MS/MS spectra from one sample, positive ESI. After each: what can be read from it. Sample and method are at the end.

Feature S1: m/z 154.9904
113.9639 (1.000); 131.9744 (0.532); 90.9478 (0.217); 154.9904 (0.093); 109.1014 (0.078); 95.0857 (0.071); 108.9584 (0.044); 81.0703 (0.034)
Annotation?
Likely iron adduct ion: FeC4H7N2O+. It comes off at 438 s.

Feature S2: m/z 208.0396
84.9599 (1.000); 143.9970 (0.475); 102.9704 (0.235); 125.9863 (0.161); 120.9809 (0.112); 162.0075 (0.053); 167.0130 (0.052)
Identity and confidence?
Likely calcium adduct ion: CaC7H10N3O2+. It comes off at 440 s.

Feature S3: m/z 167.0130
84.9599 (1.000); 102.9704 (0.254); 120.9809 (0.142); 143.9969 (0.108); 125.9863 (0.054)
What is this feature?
Reads as inorganic or metal-containing ion. It comes off at 441 s.

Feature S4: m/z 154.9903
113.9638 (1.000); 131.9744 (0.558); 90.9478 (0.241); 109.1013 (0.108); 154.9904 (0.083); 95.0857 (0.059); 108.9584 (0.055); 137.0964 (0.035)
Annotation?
Likely iron adduct ion: FeC4H7N2O+. It comes off at 447 s.

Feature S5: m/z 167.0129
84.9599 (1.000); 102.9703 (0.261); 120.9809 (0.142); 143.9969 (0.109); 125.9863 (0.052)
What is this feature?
Reads as inorganic or metal-containing ion. It comes off at 447 s.

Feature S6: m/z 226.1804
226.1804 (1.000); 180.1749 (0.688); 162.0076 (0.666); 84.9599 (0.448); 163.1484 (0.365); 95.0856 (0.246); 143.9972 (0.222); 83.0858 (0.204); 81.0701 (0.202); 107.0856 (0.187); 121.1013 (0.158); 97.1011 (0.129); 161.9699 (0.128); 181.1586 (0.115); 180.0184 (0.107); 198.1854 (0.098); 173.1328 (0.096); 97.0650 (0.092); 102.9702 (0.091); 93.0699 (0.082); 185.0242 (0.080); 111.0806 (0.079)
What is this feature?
Best ion formula, uncertain: C13H24NO2+. It comes off at 449 s.
Annotated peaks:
- 81.0701 C6H9+
- 83.0858 C6H11+
- 93.0699 C7H9+
- 95.0856 C7H11+
- 97.0650 C6H9O+
- 97.1011 C7H13+
- 107.0856 C8H11+
- 111.0806 C7H11O+
- 121.1013 C9H13+
- 163.1484 C12H19+ (CH5NO2 lost)
- 173.1328 C13H17+ (2 H2O + NH3 lost)
- 180.1749 C12H22N+ (CH2O2 lost)
- 181.1586 C12H21O+ (CH3NO lost)
- 198.1854 C12H24NO+ (CO lost)
- 226.1804 C13H24NO2+ (precursor)

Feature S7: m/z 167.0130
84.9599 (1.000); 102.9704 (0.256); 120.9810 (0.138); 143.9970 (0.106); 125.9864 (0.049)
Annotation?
Reads as inorganic or metal-containing ion. It comes off at 453 s.

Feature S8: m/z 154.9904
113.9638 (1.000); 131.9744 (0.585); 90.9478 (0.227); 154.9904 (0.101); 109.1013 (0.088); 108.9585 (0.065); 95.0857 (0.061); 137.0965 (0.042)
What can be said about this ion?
Likely iron adduct ion: FeC4H7N2O+. It comes off at 453 s.

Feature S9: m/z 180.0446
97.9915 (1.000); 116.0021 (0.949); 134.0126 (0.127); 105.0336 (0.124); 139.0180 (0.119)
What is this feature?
Likely calcium adduct ion: CaC6H10N3O+. It comes off at 453 s.

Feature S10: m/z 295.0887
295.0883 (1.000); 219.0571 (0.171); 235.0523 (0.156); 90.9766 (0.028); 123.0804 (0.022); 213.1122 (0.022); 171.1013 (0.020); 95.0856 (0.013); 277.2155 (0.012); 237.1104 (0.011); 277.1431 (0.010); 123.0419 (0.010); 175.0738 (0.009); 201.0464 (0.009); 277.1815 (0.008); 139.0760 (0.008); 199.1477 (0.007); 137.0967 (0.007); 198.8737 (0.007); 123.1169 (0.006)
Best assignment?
The ion is C18H16O2P+. This scan alone may not settle the call. It comes off at 454 s.

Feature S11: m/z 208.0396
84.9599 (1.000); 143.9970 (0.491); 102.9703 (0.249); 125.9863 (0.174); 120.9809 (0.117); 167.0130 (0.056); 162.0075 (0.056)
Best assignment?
Likely calcium adduct ion: CaC7H10N3O2+. It comes off at 455 s.

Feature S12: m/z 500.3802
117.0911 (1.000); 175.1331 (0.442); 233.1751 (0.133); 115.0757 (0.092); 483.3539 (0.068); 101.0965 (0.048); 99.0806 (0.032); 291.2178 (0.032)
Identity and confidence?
Likely PPG (8), CC(O)COC(C)COC(C)COC(C)COC(C)COC(C)COC(C)COC(C)CO (C24H50O9, [M+NH4]+). Class: Organooxygen compounds. It comes off at 457 s.
Ranked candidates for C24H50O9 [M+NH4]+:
- PPG (8), CC(O)COC(C)COC(C)COC(C)COC(C)COC(C)COC(C)COC(C)CO: 0.77
- OCCCOCCCOCCCOCCCOCCCOCCCOCCCOCCCO: 0.05
- CC(O)COC(C)COC(C)COC(C)COCC(C)OCC(C)OCC(C)OCC(C)O: 0.04
- none of these: 0.14
Annotated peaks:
- 101.0965 C6H13O+
- 115.0757 C6H11O2+
- 117.0911 C6H13O2+
- 175.1331 C9H19O3+
- 233.1751 C12H25O4+
- 483.3539 C24H51O9+ (NH3 lost)

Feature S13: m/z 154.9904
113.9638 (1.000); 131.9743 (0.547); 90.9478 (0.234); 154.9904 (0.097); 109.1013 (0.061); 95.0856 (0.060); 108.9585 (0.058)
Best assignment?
Likely iron adduct ion: FeC4H7N2O+. It comes off at 459 s.

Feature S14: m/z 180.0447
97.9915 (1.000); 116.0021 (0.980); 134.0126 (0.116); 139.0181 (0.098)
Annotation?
Likely calcium adduct ion: CaC6H10N3O+. It comes off at 459 s.

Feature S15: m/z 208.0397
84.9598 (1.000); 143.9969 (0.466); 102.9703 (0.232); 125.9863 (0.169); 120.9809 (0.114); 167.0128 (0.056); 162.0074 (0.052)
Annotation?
Likely calcium adduct ion: CaC7H10N3O2+. It comes off at 460 s.

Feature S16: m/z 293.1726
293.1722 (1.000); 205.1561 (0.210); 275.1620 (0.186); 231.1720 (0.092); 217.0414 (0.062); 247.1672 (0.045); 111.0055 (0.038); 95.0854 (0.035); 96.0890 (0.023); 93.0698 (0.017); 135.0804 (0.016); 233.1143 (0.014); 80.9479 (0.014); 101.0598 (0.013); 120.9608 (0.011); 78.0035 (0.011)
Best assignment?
C15H26NaO4+; most likely C15H26O4 as [M+Na]+. No structure assigned. It comes off at 462 s.
Annotated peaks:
- 93.0698 C7H9+
- 95.0854 C7H11+
- 101.0598 C5H9O2+
- 111.0055 C3H4NaO3+
- 135.0804 C9H11O+
- 205.1561 C12H22NaO+ (C3H4O3 lost)
- 231.1720 C14H24NaO+ (CH2O3 lost)
- 233.1143 C12H18NaO3+ (C3H8O lost)
- 247.1672 C14H24NaO2+ (CH2O2 lost)
- 275.1620 C15H24NaO3+ (H2O lost)
- 293.1722 C15H26NaO4+ (precursor)

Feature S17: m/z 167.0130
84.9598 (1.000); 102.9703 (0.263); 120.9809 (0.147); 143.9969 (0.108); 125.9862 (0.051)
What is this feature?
Reads as inorganic or metal-containing ion. It comes off at 464 s.

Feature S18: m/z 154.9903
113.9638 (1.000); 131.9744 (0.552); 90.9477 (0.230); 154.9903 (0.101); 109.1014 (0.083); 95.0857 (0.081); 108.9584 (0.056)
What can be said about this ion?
Likely iron adduct ion: FeC4H7N2O+. It comes off at 464 s.

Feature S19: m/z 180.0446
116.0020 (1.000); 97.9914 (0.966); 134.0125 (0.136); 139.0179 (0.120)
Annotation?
Likely calcium adduct ion: CaC6H10N3O+. It comes off at 465 s.

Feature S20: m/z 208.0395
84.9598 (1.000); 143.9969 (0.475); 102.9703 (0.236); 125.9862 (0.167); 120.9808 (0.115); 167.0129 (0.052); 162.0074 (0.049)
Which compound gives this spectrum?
Likely calcium adduct ion: CaC7H10N3O2+. It comes off at 466 s.

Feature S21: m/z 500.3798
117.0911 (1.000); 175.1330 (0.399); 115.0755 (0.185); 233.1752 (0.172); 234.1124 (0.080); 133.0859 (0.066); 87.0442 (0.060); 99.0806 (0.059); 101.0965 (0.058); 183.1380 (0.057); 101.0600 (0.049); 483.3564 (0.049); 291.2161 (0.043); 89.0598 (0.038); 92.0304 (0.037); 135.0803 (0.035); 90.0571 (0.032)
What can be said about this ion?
Likely PPG (8), CC(O)COC(C)COC(C)COC(C)COC(C)COC(C)COC(C)COC(C)CO (C24H50O9, [M+NH4]+). Class: Organooxygen compounds. It comes off at 469 s.
Ranked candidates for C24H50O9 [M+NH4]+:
- PPG (8), CC(O)COC(C)COC(C)COC(C)COC(C)COC(C)COC(C)COC(C)CO: 0.75
- OCCCOCCCOCCCOCCCOCCCOCCCOCCCOCCCO: 0.05
- CC(O)COC(C)COC(C)COC(C)COCC(C)OCC(C)OCC(C)OCC(C)O: 0.04
- none of these: 0.16
Annotated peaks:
- 87.0442 C4H7O2+
- 99.0806 C6H11O+
- 101.0600 C5H9O2+
- 101.0965 C6H13O+
- 115.0755 C6H11O2+
- 117.0911 C6H13O2+
- 133.0859 C6H13O3+
- 175.1330 C9H19O3+
- 183.1380 C11H19O2+
- 233.1752 C12H25O4+

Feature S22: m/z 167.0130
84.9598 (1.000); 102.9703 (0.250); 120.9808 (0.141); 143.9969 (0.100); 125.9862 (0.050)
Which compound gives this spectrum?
Reads as inorganic or metal-containing ion. It comes off at 470 s.

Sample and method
Instrument: Q Exactive
Run type: blank
Project: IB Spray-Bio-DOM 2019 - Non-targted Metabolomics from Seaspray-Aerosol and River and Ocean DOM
